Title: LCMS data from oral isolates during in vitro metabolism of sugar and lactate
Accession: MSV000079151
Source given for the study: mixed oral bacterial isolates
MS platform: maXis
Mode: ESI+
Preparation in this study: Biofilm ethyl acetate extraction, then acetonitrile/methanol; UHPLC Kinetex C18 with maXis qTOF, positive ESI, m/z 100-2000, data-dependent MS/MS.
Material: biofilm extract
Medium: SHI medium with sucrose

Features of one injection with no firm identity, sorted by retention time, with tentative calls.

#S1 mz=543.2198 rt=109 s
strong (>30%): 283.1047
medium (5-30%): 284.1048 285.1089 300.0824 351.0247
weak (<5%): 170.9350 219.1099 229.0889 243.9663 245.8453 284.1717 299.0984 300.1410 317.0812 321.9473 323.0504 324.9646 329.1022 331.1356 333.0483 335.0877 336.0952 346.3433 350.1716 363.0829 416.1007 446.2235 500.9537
The ion is C28H32N4NaO6+. This scan alone may not settle the call. (p = 0.94).
Peak formulas, by exact mass: 284.1717 C15H23N3NaO+ | 229.0889 C6H14N4NaO4+

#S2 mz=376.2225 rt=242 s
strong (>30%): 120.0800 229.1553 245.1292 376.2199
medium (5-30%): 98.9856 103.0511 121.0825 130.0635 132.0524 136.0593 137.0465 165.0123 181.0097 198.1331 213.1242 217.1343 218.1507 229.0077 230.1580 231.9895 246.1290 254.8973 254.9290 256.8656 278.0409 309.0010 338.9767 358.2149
Tentative composition C20H30N3O4+. (p = 0.58).
Ranked candidates for C20H29N3O4 [M+H]+: 0.38 Phe-Pro-Ile, CCC(C)C(NC(=O)C1CCCN1C(=O)C(N)Cc1ccccc1)C(=O)O | 0.62 not listed
Peak formulas, by exact mass: 376.2199 C20H30N3O4+ precursor | 358.2149 C20H28N3O3+ (H2O lost) | 246.1290 C18H16N+ (C2H14N2O4 lost) | 229.1553 C11H21N2O3+ (C9H9NO lost) | 218.1507 C9H20N3O3+ (C11H10O lost) | 217.1343 C13H17N2O+ (C7H13NO3 lost) | 213.1242 C10H17N2O3+ (C10H13NO lost) | 136.0593 C4H10NO4+ | 130.0635 C9H8N+ | 120.0800 C8H10N+ | 103.0511 C3H7N2O2+

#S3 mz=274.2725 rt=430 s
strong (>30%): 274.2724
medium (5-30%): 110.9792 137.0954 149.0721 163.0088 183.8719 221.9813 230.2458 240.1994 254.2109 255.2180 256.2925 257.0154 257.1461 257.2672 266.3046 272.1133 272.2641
Tentative composition C16H36NO2+. This scan alone may not settle the call.

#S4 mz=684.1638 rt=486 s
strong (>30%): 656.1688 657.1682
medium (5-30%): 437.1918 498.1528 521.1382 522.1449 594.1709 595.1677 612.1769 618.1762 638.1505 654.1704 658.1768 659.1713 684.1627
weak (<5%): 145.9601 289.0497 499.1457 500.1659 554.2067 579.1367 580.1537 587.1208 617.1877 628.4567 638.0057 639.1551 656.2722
Mass differences fit CO to 656.1688, CH2O2 to 638.1505.

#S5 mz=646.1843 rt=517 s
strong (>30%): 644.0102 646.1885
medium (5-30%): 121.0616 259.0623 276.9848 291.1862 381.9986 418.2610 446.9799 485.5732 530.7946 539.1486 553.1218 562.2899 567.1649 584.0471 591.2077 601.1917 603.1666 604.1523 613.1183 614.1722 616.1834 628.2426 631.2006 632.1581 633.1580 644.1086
Tentative composition C36H33KNO8+. This ion alone may not settle the call. Some main peaks are unassigned, so the spectrum may be mixed.

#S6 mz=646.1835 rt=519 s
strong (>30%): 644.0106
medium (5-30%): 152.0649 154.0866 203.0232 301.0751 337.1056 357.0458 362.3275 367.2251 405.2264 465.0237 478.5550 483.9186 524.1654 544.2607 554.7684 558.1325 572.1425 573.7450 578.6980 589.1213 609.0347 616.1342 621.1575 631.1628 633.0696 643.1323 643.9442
Tentative composition C36H33KNO8+. This ion alone may not settle the call. Some main peaks are unassigned, so the spectrum may be mixed.

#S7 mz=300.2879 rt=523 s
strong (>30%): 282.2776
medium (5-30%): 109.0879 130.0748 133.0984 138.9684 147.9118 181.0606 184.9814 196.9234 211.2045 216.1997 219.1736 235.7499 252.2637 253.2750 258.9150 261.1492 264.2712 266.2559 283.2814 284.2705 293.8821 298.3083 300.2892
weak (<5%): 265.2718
Likely formula C18H37NO2 ([M+H]+, ion C18H38NO2+). (p = 0.81).
Peak formulas, by exact mass: 300.2892 C18H38NO2+ precursor | 282.2776 C18H36NO+ (H2O lost) | 211.2045 C14H27O+ (C4H11NO lost)

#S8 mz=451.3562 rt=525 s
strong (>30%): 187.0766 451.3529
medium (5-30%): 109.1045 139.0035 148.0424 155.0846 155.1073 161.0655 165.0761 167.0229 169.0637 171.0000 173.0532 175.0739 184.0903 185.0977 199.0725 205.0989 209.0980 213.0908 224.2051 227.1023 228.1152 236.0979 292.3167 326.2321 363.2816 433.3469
Formula candidates: C26H47N2O4+ 0.57. Top candidate: [M+H]+ of C26H46N2O4. If C26H47N2O4+: fragment formulas: 363.2816 C25H35N2+, 326.2321 C18H32NO4+, 227.1023 C10H15N2O4+, 213.0908 C14H13O2+, 209.0980 C15H13O+, 199.0725 C8H11N2O4+, 187.0766 C12H11O2+, 185.0977 C13H13O+, 175.0739 C11H11O2+, 173.0532 C6H9N2O4+, 169.0637 C12H9O+, 155.1073 C9H15O2+, 155.0846 C12H11+.

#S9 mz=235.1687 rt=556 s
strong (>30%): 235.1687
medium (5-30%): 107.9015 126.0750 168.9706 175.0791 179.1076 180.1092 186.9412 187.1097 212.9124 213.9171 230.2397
Tentative composition C15H23O2+. This scan alone may not settle the call.

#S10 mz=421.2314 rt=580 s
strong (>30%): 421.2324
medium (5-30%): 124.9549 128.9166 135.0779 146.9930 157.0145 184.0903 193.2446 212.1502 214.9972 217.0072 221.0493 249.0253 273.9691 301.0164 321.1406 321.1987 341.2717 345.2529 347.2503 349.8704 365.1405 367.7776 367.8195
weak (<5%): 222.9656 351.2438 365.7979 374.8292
Tentative composition C18H39NaO7P+. This scan alone may not settle the call.

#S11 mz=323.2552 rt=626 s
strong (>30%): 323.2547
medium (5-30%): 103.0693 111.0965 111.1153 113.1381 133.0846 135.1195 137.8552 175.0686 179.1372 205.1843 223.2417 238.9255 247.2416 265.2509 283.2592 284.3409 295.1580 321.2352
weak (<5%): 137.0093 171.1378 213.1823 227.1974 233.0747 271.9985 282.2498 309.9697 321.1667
Tentative composition C20H35O3+. This scan alone may not settle the call.

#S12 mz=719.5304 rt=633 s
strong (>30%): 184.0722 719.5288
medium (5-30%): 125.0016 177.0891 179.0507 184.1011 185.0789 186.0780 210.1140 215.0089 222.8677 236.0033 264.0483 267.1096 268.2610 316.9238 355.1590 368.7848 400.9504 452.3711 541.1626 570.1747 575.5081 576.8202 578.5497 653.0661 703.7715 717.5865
Tentatively the lipid PC 30:2 (C38H72NO8P, [M+NH4]+). This scan alone may not settle the call. (p = 0.64).
Peak formulas, by exact mass: 719.5288 C38H76N2O8P+ precursor | 578.5497 C37H72NO3+ (CH4NO5P lost) | 452.3711 C27H50NO4+ | 268.2610 C17H34NO+ | 185.0789 C9H13O4+ | 184.0722 C5H15NO4P+ | 179.0507 C13H7O+ | 177.0891 C11H13O2+

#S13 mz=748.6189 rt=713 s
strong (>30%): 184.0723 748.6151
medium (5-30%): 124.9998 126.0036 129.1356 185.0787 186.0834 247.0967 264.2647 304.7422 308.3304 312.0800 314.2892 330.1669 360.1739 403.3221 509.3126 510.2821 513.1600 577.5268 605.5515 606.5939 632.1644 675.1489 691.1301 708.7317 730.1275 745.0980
Tentative composition C42H87NO7P+. This scan alone may not settle the call.

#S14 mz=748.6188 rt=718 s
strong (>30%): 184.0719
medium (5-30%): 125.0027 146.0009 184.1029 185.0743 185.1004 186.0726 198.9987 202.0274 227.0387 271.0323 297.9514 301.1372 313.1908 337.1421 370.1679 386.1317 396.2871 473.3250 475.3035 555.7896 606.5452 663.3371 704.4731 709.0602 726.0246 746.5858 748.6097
Tentative composition C42H87NO7P+. This scan alone may not settle the call.

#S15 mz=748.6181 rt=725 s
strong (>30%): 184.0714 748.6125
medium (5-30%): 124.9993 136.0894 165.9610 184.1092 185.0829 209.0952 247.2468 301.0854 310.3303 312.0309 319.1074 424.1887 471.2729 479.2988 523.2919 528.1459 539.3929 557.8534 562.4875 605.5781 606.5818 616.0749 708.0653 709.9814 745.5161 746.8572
Tentatively the lipid PC O-34:0 (C42H86NO7P, [M+H]+). This scan alone may not settle the call. (p = 0.63).
Peak formulas, by exact mass: 606.5818 C39H76NO3+ (C3H11O4P lost) | 184.1092 C6H19NO3P+ | 184.0714 C5H15NO4P+ | 124.9993 C2H6O4P+

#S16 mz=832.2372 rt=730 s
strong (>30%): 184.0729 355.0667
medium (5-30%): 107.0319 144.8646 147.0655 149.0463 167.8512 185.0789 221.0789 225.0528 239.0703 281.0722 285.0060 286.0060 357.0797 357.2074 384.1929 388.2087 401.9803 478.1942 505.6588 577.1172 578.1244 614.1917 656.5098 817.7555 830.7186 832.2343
Small ions: 107.0319 C3H7O4+.

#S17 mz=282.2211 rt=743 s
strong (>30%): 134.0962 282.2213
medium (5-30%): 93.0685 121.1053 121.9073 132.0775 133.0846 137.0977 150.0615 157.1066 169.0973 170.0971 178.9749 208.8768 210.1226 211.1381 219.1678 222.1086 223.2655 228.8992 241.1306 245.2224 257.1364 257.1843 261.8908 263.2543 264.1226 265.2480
Tentative composition C20H28N+. This scan alone may not settle the call.

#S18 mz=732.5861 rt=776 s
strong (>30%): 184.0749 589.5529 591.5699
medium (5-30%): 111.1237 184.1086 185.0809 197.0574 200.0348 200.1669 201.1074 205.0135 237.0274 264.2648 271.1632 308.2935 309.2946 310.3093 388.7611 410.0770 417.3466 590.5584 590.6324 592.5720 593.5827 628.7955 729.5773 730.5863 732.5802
Tentative composition C41H83NO7P+. This scan alone may not settle the call. (p = 0.80).
Peak formulas, by exact mass: 732.5802 C41H83NO7P+ precursor | 591.5699 C39H75O3+ (C2H8NO4P lost) | 417.3466 C24H50O3P+ | 310.3093 C20H40NO+ | 308.2935 C20H38NO+ | 264.2648 C18H34N+ | 184.1086 C6H19NO3P+

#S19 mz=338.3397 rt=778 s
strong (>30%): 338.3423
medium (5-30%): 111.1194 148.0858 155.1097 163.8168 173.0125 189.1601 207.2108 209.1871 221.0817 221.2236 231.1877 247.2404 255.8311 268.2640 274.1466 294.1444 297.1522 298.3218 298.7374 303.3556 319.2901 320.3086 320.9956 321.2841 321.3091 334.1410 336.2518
Tentative composition C22H44NO+. This scan alone may not settle the call.
